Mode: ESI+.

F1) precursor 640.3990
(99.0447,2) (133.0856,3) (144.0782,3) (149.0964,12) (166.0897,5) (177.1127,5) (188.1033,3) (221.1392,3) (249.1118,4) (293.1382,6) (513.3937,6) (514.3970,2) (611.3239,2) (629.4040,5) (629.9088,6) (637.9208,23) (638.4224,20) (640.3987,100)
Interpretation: Fragments with one fitting formula: 149.0964 C10H13O+, 99.0447 C5H7O2+. Elutes at 12.3 min.

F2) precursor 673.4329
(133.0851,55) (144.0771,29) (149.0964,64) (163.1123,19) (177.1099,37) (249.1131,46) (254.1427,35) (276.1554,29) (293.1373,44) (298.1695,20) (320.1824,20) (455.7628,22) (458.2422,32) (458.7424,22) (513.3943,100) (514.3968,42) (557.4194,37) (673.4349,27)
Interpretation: Fragments with one fitting formula: 163.1123 C11H15O+, 149.0964 C10H13O+. Elutes at 12.2 min.

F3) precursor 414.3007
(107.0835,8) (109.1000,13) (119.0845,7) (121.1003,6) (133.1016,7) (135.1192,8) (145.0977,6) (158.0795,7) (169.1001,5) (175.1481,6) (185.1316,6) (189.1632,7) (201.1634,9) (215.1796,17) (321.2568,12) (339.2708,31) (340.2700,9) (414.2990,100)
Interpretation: The ion is C26H40NO3+. Elutes at 12.3 min.

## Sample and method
Species: Homo sapiens
Mass spectrometer: maXis
Study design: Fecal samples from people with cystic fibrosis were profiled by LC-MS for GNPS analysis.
Material: feces
Clinical group: cystic fibrosis
Dataset: CF Fecal study
